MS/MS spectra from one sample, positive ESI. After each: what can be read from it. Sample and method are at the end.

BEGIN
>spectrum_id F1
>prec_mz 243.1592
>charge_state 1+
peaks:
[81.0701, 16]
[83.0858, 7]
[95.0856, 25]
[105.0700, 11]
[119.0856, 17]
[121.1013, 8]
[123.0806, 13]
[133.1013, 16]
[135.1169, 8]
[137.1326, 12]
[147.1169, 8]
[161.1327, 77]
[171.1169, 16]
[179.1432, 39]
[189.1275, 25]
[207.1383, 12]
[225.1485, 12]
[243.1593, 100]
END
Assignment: Mass differences fit H2O to 225.1485, 2 H2O to 207.1383, 3 H2O to 189.1275, CH2O2 + H2O to 179.1432. Tentatively the lipid FA 13:2;O2 (C13H22O4, [M+H]+). Estimated probability 0.51. Retention 472 s.

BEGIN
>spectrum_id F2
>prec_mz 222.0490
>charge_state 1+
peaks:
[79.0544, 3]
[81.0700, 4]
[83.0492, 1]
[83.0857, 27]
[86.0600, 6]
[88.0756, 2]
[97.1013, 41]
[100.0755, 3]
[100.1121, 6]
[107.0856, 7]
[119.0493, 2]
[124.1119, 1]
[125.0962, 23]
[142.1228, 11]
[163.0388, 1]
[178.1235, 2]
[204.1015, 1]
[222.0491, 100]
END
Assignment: Tentatively 8-bromooctanamide, NC(=O)CCCCCCCBr (C8H16BrNO, [M+H]+). Class: Fatty Acyls. Estimated probability 0.51. Retention 425 s.
Structure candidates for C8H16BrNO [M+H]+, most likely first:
- 8-bromooctanamide, NC(=O)CCCCCCCBr, p=0.51
- other, p=0.49

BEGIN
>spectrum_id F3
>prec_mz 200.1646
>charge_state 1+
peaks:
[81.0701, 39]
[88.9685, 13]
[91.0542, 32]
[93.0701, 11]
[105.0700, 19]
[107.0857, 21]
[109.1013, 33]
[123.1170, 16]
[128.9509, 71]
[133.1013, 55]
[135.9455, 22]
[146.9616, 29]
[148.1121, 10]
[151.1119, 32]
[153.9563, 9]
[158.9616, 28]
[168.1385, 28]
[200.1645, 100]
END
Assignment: Mass differences fit CH4O to 168.1385, C3H9NO2 to 109.1013. Ion C11H22NO2+, likely [M+H]+ of C11H21NO2; structure open. Estimated probability 0.88. Retention 409 s.

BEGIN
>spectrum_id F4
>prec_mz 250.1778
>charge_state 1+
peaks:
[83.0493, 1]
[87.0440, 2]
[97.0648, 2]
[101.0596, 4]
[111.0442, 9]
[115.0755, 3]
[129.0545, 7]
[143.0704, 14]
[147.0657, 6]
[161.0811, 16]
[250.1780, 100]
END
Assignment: Tentatively 13-aminotridec-8-enoic acid, NCCCCC=CCCCCCCC(=O)O or a related isomer (C13H25NO2, [M+Na]+). Another ion of the same compound would help confirm this. Estimated probability 0.62. Retention 500 s.

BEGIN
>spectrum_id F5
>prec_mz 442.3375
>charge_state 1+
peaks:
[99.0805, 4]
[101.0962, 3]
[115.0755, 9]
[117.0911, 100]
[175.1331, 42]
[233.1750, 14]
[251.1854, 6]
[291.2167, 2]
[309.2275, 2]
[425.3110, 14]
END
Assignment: Mass differences fit NH3 to 425.3110. Likely PPG (7), CC(O)COC(C)COC(C)COC(C)COC(C)COC(C)COC(C)CO (C21H44O8, [M+NH4]+). Class: Organooxygen compounds. Estimated probability 0.76. Retention 428 s.
Structure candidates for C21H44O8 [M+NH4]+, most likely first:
- PPG (7), CC(O)COC(C)COC(C)COC(C)COC(C)COC(C)COC(C)CO, p=0.76
- CC(O)COCC(C)OCC(C)OCC(C)OCC(C)OCC(C)OCC(C)O, p=0.04
- other, p=0.20

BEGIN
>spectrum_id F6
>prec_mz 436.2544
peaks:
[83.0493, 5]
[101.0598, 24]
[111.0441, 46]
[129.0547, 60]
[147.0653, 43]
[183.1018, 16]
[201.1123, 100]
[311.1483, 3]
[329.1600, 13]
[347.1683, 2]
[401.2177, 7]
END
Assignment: Tentatively (AA-BD)2 linear, O=C(O)CCCCC(=O)OCCCCOC(=O)CCCCC(=O)OCCCCO (C20H34O9, [M+NH4]+). Estimated probability 0.63. Retention 446 s.
Structure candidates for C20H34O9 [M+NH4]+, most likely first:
- (AA-BD)2 linear, O=C(O)CCCCC(=O)OCCCCOC(=O)CCCCC(=O)OCCCCO, p=0.63
- other, p=0.37

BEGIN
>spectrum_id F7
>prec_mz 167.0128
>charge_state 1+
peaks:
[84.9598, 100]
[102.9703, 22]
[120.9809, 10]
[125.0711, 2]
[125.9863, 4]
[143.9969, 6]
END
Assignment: Reads as inorganic or metal-containing ion. Estimated probability 0.80. Retention 371 s.

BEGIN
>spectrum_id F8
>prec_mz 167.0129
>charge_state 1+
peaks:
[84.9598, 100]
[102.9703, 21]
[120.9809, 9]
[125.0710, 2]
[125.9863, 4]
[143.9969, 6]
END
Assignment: Reads as inorganic or metal-containing ion. Estimated probability 0.80. Retention 421 s.

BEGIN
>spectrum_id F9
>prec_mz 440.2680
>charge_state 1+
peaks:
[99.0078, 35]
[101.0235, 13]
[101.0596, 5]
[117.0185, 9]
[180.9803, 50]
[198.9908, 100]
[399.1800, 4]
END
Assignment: Tentatively Docusate, CCCCC(CC)COC(=O)CC(C(=O)OCC(CC)CCCC)S(=O)(=O)O (C20H38O7S, [M+NH4]+). Class: Fatty Acyls. Estimated probability 0.59. Retention 498 s.
Structure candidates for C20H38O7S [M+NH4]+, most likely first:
- Docusate, CCCCC(CC)COC(=O)CC(C(=O)OCC(CC)CCCC)S(=O)(=O)O, p=0.59
- 1,4-di(octan-3-yloxy)-1,4-dioxobutane-2-sulfonic acid, CCCCCC(CC)OC(=O)CC(C(=O)OC(CC)CCCCC)S(=O)(=O)O, p=0.04
- 1,4-dioctoxy-1,4-dioxobutane-2-sulfonic acid, CCCCCCCCOC(=O)CC(C(=O)OCCCCCCCC)S(=O)(=O)O, p=0.03
- other, p=0.34

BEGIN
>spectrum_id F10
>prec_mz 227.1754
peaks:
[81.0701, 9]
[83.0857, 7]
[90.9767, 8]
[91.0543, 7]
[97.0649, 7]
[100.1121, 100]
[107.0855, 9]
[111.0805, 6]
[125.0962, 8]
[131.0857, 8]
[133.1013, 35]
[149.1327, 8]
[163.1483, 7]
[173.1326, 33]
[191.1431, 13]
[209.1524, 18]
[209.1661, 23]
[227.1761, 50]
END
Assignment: Mass differences fit H2O to 209.1661. Ion C12H23N2O2+, likely [M+H]+ of C12H22N2O2; structure open. Estimated probability 0.84. Retention 496 s.
Structure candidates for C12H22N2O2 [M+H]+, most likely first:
- 1,8-diazacyclotetradecane-2,7-dione, O=C1CCCCC(=O)NCCCCCCN1, p=0.29
- other, p=0.71

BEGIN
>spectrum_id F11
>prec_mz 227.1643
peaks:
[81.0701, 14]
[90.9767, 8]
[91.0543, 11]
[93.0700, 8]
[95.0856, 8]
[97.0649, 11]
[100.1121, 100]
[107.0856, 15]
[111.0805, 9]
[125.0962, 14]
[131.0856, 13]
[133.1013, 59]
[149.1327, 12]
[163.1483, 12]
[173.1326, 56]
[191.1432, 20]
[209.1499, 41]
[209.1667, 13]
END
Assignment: Mass differences fit 2 H2O to 191.1432, 3 H2O to 173.1326, CH2O2 + H2O to 163.1483. Ion C13H23O3+, likely [M+H]+ of C13H22O3; structure open. Estimated probability 0.86. Retention 497 s.

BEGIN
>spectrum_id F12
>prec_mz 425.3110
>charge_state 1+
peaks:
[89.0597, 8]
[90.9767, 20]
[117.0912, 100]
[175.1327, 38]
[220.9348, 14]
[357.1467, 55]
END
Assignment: Likely PPG (7), CC(O)COC(C)COC(C)COC(C)COC(C)COC(C)COC(C)CO (C21H44O8, [M+H]+). Estimated probability 0.74. Retention 429 s.
Structure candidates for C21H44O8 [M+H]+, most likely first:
- PPG (7), CC(O)COC(C)COC(C)COC(C)COC(C)COC(C)COC(C)CO, p=0.74
- CC(O)COCC(C)OCC(C)OCC(C)OCC(C)OCC(C)OCC(C)O, p=0.04
- other, p=0.22

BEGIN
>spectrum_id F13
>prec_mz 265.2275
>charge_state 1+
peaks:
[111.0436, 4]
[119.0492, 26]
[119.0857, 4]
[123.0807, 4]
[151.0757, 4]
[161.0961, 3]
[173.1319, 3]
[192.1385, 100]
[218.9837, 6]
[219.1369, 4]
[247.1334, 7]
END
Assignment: Tentative composition C16H29N2O+. This spectrum alone may not be enough to confirm it. Estimated probability 0.75. Retention 477 s.

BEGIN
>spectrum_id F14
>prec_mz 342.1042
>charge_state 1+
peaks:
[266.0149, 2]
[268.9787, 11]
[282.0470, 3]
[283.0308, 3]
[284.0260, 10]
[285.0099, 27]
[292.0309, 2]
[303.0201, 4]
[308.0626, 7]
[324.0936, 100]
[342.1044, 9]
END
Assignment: Mass differences fit H2O to 324.0936. Ranked ion formulas (unconfirmed): C12H24NO6S2+ (55% of fragment height). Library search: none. Retention 456 s.

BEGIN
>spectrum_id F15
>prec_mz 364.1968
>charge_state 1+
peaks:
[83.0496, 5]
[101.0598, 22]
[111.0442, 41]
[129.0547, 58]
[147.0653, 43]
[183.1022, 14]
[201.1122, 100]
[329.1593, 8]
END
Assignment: Tentatively 6-[4-(5-carboxypentanoyloxy)butoxy]-6-oxohexanoic acid, O=C(O)CCCCC(=O)OCCCCOC(=O)CCCCC(=O)O or a related isomer (C16H26O8, [M+NH4]+). Estimated probability 0.51. Retention 420 s.
Structure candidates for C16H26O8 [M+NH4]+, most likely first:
- 6-[4-(5-carboxypentanoyloxy)butoxy]-6-oxohexanoic acid, O=C(O)CCCCC(=O)OCCCCOC(=O)CCCCC(=O)O, p=0.41
- 6-[3-(5-carboxypentanoyloxy)butoxy]-6-oxohexanoic acid, CC(CCOC(=O)CCCCC(=O)O)OC(=O)CCCCC(=O)O, p=0.15
- other, p=0.44

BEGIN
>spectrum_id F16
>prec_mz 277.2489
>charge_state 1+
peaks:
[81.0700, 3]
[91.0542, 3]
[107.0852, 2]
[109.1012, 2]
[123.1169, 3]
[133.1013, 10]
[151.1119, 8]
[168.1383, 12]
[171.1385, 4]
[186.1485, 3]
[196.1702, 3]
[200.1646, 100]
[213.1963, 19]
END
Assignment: Ranked ion formulas (unconfirmed): C14H33N2O3+ (78% of fragment height). If right, neutral C14H32N2O3, [M+H]+. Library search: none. Retention 409 s.

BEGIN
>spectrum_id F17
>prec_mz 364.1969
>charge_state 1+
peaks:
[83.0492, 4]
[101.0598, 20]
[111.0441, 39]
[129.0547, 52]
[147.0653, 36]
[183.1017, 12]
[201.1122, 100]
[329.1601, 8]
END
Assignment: Tentatively 6-[4-(5-carboxypentanoyloxy)butoxy]-6-oxohexanoic acid, O=C(O)CCCCC(=O)OCCCCOC(=O)CCCCC(=O)O or a related isomer (C16H26O8, [M+NH4]+). Estimated probability 0.51. Retention 400 s.
Structure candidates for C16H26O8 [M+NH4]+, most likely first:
- 6-[4-(5-carboxypentanoyloxy)butoxy]-6-oxohexanoic acid, O=C(O)CCCCC(=O)OCCCCOC(=O)CCCCC(=O)O, p=0.41
- 6-[3-(5-carboxypentanoyloxy)butoxy]-6-oxohexanoic acid, CC(CCOC(=O)CCCCC(=O)O)OC(=O)CCCCC(=O)O, p=0.15
- other, p=0.44

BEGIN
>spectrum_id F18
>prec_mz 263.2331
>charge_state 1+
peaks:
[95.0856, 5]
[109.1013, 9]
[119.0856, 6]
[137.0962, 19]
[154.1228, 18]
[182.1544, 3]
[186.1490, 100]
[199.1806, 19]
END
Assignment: Ranked ion formulas (unconfirmed): C13H31N2O3+ (85% of fragment height). If right, neutral C13H30N2O3, [M+H]+. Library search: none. Retention 351 s.

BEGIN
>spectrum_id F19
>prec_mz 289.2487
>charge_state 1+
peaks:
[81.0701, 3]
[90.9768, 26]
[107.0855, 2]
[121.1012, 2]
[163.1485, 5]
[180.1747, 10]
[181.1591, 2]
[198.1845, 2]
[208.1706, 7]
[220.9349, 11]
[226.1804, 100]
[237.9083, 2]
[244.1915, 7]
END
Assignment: Tentative composition C15H33N2O3+. Estimated probability 0.61. Retention 447 s.

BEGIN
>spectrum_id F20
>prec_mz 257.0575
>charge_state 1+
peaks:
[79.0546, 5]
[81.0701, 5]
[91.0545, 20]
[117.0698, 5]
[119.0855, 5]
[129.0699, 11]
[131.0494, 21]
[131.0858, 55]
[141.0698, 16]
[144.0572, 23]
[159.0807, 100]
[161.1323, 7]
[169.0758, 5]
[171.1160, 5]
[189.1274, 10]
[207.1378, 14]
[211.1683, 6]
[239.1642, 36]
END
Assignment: Mass differences fit H3PO4 to 159.0807. Tentative composition C11H14O5P+. Estimated probability 0.61. Retention 440 s.

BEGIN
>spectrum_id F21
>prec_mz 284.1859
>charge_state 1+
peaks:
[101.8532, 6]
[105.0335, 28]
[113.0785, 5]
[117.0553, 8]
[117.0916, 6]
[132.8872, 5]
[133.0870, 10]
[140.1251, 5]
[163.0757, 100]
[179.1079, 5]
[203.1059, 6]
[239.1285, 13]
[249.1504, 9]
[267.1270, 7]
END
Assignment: Mass differences fit C2H7N to 239.1285. Tentative composition C15H26NO4+. Some main peaks are unassigned, so the spectrum may be mixed. Retention 460 s.

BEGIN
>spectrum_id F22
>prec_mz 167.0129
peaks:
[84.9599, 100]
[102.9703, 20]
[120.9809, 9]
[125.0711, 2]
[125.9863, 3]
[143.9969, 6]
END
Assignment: Reads as inorganic or metal-containing ion. Estimated probability 0.80. Retention 475 s.

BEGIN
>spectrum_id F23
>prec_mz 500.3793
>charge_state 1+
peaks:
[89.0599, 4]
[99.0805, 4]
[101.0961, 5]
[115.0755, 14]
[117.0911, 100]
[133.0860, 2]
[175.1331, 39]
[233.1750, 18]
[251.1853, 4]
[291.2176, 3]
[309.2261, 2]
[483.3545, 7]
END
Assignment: Likely PPG (8), CC(O)COC(C)COC(C)COC(C)COC(C)COC(C)COC(C)COC(C)CO (C24H50O9, [M+NH4]+). Estimated probability 0.77. Retention 476 s.
Structure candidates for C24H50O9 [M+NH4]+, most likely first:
- PPG (8), CC(O)COC(C)COC(C)COC(C)COC(C)COC(C)COC(C)COC(C)CO, p=0.77
- OCCCOCCCOCCCOCCCOCCCOCCCOCCCOCCCO, p=0.05
- CC(O)COC(C)COC(C)COC(C)COCC(C)OCC(C)OCC(C)OCC(C)O, p=0.04
- other, p=0.14

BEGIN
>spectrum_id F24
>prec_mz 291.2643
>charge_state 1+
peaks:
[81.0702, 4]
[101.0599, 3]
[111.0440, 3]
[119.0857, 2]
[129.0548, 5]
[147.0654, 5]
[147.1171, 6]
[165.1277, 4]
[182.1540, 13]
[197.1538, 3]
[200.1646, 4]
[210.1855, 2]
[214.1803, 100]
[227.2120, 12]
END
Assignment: Ranked ion formulas (unconfirmed): C15H35N2O3+ (72% of fragment height). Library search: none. Retention 466 s.

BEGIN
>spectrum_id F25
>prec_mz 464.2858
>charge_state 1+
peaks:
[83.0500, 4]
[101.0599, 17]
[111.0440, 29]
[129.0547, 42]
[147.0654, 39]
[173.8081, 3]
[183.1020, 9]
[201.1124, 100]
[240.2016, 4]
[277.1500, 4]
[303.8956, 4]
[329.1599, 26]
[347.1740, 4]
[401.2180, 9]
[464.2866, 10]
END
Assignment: Ion C22H42NO9+, likely [M+NH4]+ of C22H38O9; structure open. Estimated probability 0.83. Retention 446 s.

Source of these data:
Source given for the study: environmental samples
Acquired on: Q Exactive
Study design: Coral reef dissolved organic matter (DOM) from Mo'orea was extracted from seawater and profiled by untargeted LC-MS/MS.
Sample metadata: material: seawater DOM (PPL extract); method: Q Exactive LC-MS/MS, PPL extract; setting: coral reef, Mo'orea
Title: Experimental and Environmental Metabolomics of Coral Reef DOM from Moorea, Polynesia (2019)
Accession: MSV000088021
